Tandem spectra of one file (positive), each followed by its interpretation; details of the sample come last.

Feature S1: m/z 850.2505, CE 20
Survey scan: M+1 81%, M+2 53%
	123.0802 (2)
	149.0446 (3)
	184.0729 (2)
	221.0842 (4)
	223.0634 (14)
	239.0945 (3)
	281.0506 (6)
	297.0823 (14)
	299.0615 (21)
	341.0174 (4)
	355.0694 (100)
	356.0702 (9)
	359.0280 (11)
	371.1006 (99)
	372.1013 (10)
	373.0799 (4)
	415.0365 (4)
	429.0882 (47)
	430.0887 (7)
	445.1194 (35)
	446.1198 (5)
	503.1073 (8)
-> Reads as siloxane background ion. (p = 0.95). Observed at 15.6 min.

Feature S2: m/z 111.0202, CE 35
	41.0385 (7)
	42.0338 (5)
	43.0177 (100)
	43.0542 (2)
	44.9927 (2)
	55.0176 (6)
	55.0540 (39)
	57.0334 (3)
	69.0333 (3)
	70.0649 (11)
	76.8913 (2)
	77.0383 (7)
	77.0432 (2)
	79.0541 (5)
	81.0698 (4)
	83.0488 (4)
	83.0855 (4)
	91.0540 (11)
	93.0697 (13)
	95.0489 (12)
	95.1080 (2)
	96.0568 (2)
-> Fragments with one fitting formula: 55.0176 C3H3O+, 43.0177 C2H3O+. Formula: undetermined. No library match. Observed at 15.7 min.

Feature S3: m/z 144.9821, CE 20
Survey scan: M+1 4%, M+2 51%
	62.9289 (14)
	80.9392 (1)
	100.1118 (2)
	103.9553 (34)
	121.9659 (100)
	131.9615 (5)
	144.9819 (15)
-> Reads as inorganic or metal-containing ion. (p = 0.80). Observed at 15.7 min.

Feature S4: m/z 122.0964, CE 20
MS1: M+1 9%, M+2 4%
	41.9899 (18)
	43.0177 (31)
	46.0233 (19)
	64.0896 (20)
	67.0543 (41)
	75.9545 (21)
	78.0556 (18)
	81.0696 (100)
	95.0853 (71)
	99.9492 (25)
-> Composition C8H12N+; not identified further. A better scan would help confirm this. (p = 0.98). Observed at 15.7 min.
Fragment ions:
- 95.0853 = C7H11+
- 81.0696 = C6H9+
- 67.0543 = C5H7+

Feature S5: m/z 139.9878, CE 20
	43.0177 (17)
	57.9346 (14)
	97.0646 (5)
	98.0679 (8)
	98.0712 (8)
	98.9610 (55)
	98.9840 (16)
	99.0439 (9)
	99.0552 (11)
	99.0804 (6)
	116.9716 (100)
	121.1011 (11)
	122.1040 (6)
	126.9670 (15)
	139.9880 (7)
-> Reads as inorganic or metal-containing ion. (p = 0.80). Observed at 15.7 min.

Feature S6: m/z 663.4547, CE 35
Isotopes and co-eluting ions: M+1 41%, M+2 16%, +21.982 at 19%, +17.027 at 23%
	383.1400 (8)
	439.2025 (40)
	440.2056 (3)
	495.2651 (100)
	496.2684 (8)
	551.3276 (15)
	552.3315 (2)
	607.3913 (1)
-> Likely Tris(2,4-di-tert-butylphenyl)phosphate, CC(C)(C)c1ccc(OP(=O)(Oc2ccc(C(C)(C)C)cc2C(C)(C)C)Oc2ccc(C(C)(C)C)cc2C(C)(C)C)c(C(C)(C)C)c1 (C42H63O4P, [M+H]+). Likely class: Organic phosphoric acids and derivatives. (p = 0.82). Observed at 15.7 min.
Fragment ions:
- 551.3276 = C34H48O4P+
- 495.2651 = C30H40O4P+
- 439.2025 = C26H32O4P+
- 383.1400 = C22H24O4P+
Chance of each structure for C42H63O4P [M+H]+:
- Tris(2,4-di-tert-butylphenyl)phosphate, CC(C)(C)c1ccc(OP(=O)(Oc2ccc(C(C)(C)C)cc2C(C)(C)C)Oc2ccc(C(C)(C)C)cc2C(C)(C)C)c(C(C)(C)C)c1: 0.82
- none of these: 0.18

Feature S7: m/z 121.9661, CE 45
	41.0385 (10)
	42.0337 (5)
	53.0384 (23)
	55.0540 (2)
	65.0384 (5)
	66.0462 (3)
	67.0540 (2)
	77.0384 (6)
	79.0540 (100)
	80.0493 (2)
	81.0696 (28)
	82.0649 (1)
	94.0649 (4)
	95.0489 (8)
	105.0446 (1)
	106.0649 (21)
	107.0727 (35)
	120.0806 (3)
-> Formula: undetermined. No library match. The spectrum may be mixed. Observed at 15.7 min.

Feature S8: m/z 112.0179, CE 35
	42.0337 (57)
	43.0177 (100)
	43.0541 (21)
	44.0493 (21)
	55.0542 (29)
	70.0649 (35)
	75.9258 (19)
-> Formula: undetermined. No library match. Observed at 15.7 min.

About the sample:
Organism: Homo sapiens
MS platform: Thermo Orbitrap Fusion Lumos Tribrid
Study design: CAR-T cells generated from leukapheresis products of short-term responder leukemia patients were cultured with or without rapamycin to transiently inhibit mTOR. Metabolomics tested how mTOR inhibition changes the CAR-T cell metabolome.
Run details: material: CAR-T cells; health: leukemia, short-term responder to CD19 CAR T therapy; method: reversed-phase positive mode; treatment: untreated control; outcome: Short term responders
Study: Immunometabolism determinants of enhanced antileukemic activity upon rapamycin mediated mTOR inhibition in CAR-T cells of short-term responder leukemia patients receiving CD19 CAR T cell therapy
